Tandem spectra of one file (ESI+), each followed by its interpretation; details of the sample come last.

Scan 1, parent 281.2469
79.0552:10 81.0706:10[C6H9+] 83.0859:14[C6H11+] 95.0855:20[C7H11+] 97.0993:42 99.0793:8[C6H11O+] 107.0847:12[C8H11+] 109.1008:12[C8H13+] 111.1157:16[C8H15+] 119.0850:7[C9H11+] 121.1024:12 123.1201:10 133.1004:9[C10H13+] 135.1159:16[C10H15+] 137.0965:8[C9H13O+] 147.1198:11 151.1112:9[C10H15O+] 151.1475:7[C11H19+] 163.1429:6 165.1275:8[C11H17O+] 175.1452:8 181.1605:7 207.1762:7 245.2255:19[C18H29+ (loss of 2 H2O)] 246.2293:10 263.2352:34[C18H31O+ (loss of H2O)] 264.2414:13 281.2465:100[C18H33O2+ (precursor)]
Result: Composition C18H33O2+; not identified further. Confidence 1.00. Eluted at 7.4 min.

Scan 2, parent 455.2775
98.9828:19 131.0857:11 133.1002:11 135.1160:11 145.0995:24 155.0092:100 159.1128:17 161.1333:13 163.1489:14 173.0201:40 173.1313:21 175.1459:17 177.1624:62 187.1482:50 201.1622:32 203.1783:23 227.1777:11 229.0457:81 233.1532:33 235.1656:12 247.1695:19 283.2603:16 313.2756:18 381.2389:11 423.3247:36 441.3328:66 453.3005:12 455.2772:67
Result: Low-mass fragments fit 173.1313 C13H17+, 135.1160 C10H15+, 133.1002 C10H13+, 131.0857 C10H11+. Eluted at 7.4 min.

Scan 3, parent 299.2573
81.0695:19[C6H9+] 83.0857:39[C6H11+] 95.0856:22[C7H11+] 97.1007:46[C7H13+] 109.1005:16[C8H13+] 111.1166:32[C8H15+] 121.0993:11 123.1162:11[C9H15+] 125.1325:18[C9H17+] 133.1013:10[C10H13+] 135.1154:16[C10H15+] 147.1162:13[C11H15+] 149.1325:14[C11H17+] 151.1101:12[C10H15O+] 153.1265:10[C10H17O+] 161.1318:10[C12H17+] 163.1463:11[C12H19+] 165.1265:11 175.1465:9 179.1420:9 181.1575:10[C12H21O+] 193.1592:13 245.2268:35[C18H29+ (loss of 3 H2O)] 263.2357:87[C18H31O+ (loss of 2 H2O)] 264.2388:15 281.2461:100[C18H33O2+ (loss of H2O)] 282.2519:20 299.2563:15[C18H35O3+ (precursor)]
Result: Composition C18H35O3+; not identified further. Confidence 1.00. Eluted at 7.4 min.

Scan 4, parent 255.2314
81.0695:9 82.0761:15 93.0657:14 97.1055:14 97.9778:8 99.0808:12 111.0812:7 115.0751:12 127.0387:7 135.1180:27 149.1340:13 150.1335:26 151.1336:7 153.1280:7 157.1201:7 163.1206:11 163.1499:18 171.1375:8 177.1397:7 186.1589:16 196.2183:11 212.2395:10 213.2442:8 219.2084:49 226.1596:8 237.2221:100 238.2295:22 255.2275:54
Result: Low-mass fragments fit 99.0808 C6H11O+, 81.0695 C6H9+. Eluted at 7.3 min.

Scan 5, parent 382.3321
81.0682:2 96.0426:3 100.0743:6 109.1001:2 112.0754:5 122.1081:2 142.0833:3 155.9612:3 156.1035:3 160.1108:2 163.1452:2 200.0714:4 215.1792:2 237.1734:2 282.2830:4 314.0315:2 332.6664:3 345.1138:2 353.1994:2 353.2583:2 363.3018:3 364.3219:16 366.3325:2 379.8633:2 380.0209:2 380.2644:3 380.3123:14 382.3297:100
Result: Tentative composition C23H44NO3+. Eluted at 7.3 min.

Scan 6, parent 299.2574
81.0698:18[C6H9+] 83.0859:39[C6H11+] 95.0854:25[C7H11+] 97.1010:51[C7H13+] 109.0994:17 111.1161:37[C8H15+] 121.1010:18[C9H13+] 123.1147:16 125.1318:15[C9H17+] 133.0996:13[C10H13+] 135.1170:23[C10H15+] 137.1327:12[C10H17+] 147.1168:12[C11H15+] 149.1320:17[C11H17+] 153.1278:11[C10H17O+] 163.1497:20 165.1237:13 175.1487:12 179.1430:22 181.1567:18[C12H21O+] 193.1582:17 245.2248:59[C18H29+ (loss of 3 H2O)] 263.2351:84[C18H31O+ (loss of 2 H2O)] 264.2416:23 281.2463:100[C18H33O2+ (loss of H2O)] 282.2486:19 283.2442:25 299.2595:20[C18H35O3+ (precursor)]
Result: Composition C18H35O3+; not identified further. Confidence 1.00. Eluted at 7.4 min.

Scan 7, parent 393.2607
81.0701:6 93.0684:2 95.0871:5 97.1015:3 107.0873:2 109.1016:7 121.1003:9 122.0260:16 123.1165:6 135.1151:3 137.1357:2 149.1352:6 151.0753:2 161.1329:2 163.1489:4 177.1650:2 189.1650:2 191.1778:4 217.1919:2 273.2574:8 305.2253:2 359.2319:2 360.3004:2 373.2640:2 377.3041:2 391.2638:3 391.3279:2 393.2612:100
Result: Tentative composition C21H38NaO5+. This ion alone may not settle the call. Eluted at 7.3 min.

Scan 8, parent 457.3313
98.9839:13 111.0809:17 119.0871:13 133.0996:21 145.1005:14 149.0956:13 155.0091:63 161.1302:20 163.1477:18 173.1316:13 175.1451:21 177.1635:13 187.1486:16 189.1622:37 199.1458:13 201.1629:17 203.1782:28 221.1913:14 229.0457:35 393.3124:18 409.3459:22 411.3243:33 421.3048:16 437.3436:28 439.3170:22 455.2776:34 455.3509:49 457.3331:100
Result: Precursor loses CH2O2 to 411.3243, CH2O2 + H2O to 393.3124. Low-mass fragments fit 173.1316 C13H17+, 163.1477 C12H19+, 145.1005 C11H13+, 111.0809 C7H11O+. Eluted at 7.3 min.

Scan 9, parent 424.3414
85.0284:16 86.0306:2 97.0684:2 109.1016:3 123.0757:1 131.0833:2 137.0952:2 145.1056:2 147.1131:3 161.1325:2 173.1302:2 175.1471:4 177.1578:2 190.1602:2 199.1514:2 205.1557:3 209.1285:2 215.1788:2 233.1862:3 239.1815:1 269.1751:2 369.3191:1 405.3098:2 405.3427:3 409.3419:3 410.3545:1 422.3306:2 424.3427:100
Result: Tentative composition C25H46NO4+. Eluted at 7.3 min.

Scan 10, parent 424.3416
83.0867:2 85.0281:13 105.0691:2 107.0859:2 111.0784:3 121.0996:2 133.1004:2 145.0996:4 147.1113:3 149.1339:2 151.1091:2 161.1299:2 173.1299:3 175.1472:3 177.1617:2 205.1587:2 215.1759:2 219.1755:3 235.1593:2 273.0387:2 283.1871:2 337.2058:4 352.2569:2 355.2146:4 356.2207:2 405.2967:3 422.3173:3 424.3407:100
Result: Tentative composition C25H46NO4+. Eluted at 7.4 min.

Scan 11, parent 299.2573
81.0704:29[C6H9+] 83.0861:34[C6H11+] 95.0843:29[C7H11+] 97.1012:43[C7H13+] 98.1040:16 109.1017:28[C8H13+] 111.1157:23[C8H15+] 119.0856:20[C9H11+] 121.1015:42[C9H13+] 123.1155:25[C9H15+] 125.1323:15[C9H17+] 133.0976:16 135.1182:28 149.1338:25 153.1251:17 161.1306:18[C12H17+] 163.1485:23[C12H19+] 165.1252:16 175.1471:19 181.1594:23 203.1764:16 245.2253:39[C18H29+ (loss of 3 H2O)] 246.2253:14 263.2349:62[C18H31O+ (loss of 2 H2O)] 281.2472:100[C18H33O2+ (loss of H2O)] 282.2534:21 283.2371:43 299.2551:32[C18H35O3+ (precursor)]
Result: Composition C18H35O3+; not identified further. Confidence 1.00. Eluted at 7.4 min.

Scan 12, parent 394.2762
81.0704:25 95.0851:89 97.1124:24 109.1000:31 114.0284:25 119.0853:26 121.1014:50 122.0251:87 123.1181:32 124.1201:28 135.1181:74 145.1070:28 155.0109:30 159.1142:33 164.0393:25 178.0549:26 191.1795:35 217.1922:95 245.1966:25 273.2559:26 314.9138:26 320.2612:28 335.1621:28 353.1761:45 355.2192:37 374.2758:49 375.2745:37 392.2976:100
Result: Composition C23H40NO2S+; not identified further. A better scan would help confirm this. Eluted at 7.4 min.

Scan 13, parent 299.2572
81.0692:20[C6H9+] 83.0853:38[C6H11+] 95.0854:20[C7H11+] 97.1008:51[C7H13+] 109.0998:11[C8H13+] 111.1164:30[C8H15+] 121.1016:15[C9H13+] 125.1322:20[C9H17+] 133.1013:15[C10H13+] 135.1172:14[C10H15+] 147.1180:14 149.1314:15[C11H17+] 151.1099:12[C10H15O+] 155.1057:9[C9H15O2+] 161.1311:14[C12H17+] 163.1472:16[C12H19+] 165.1284:13 167.1429:10[C11H19O+] 179.1434:11 181.1584:10[C12H21O+] 189.1641:9 193.1604:11 245.2254:34[C18H29+ (loss of 3 H2O)] 263.2359:82[C18H31O+ (loss of 2 H2O)] 264.2393:12 281.2467:100[C18H33O2+ (loss of H2O)] 282.2501:21 299.2567:18[C18H35O3+ (precursor)]
Result: Composition C18H35O3+; not identified further. Confidence 1.00. Eluted at 7.4 min.

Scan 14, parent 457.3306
119.0837:16 121.1002:13[C9H13+] 133.1011:15[C10H13+] 147.1153:14[C11H15+] 149.0943:25[C10H13O+] 149.1340:15 155.0101:38 163.1475:23[C12H19+] 173.0199:12 175.1471:17[C13H19+] 177.1619:17[C13H21+] 185.1329:15[C14H17+] 187.1463:15[C14H19+] 189.1639:31[C14H21+] 201.1616:24[C15H21+] 203.1786:15[C15H23+] 207.1734:14[C14H23O+] 229.0457:15 393.3144:22[C28H41O+ (loss of CH2O2 + H2O)] 409.3445:13 411.3238:34[C28H43O2+ (loss of CH2O2)] 421.3091:14[C29H41O2+ (loss of 2 H2O)] 425.3382:11 437.3409:28 439.3202:25[C29H43O3+ (loss of H2O)] 455.2809:22 455.3498:27 457.3320:100[C29H45O4+ (precursor)]
Result: Composition C29H45O4+; not identified further. A better scan would help confirm this. Confidence 0.97. Eluted at 7.3 min.

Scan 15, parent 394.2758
76.0229:12 79.0545:9[C6H7+] 81.0704:62[C6H9+] 83.0840:14 91.0558:13 93.0695:32[C7H9+] 95.0851:28[C7H11+] 105.0703:13[C8H9+] 107.0843:17[C8H11+] 109.0997:46[C8H13+] 119.0838:13 121.1003:45[C9H13+] 122.0260:100[C3H8NO2S+] 123.1160:47[C9H15+] 134.0260:10[C4H8NO2S+] 135.1151:25[C10H15+] 137.0424:9[C8H9S+] 137.1341:29 149.1309:78[C11H17+] 163.1466:35[C12H19+] 177.1639:14[C13H21+] 189.1600:11 191.1785:25[C14H23+] 203.1743:13 205.1955:9[C15H25+] 273.2575:38[C20H33+] 392.2736:12 394.2711:58[C23H40NO2S+ (precursor)]
Result: [M+H]+ of C23H39NO2S; best candidate, uncertain: S-geranylgeranyl-cysteine, CC(C)=CCCC(C)=CCCC(C)=CCCC(C)=CCSCC(N)C(=O)O. Class: Prenol lipids. Confidence 0.56. Eluted at 7.3 min.
Possible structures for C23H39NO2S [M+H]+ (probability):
  0.56 S-geranylgeranyl-cysteine, CC(C)=CCCC(C)=CCCC(C)=CCCC(C)=CCSCC(N)C(=O)O
  0.06 CC(C)=CCCC(C)=CCC(C=C(C)CCC=C(C)C)SCC(N)C(=O)O
  0.05 CC(C)=CCCC(C)=CCCC(C)=CCCC(C)=CCNC(CS)C(=O)O
  0.03 CC(C)=CCCC(C)=CCCC(C)=CCCC(C)=CCOC(=O)C(N)CS
  0.30 something else

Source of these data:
Organism or sample type: Mus musculus
Instrument: Bruker impact HD (Q-TOF)
Preparation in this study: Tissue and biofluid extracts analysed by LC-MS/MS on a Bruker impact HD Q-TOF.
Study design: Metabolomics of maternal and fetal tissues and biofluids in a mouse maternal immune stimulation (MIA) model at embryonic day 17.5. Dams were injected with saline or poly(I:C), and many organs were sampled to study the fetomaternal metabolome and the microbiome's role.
Time: embryonic day 17.5
Material: feces
Treatment: saline (vehicle control)
Study: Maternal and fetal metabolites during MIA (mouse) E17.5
Keywords: Microbiome, pregnancy, fetomaternal
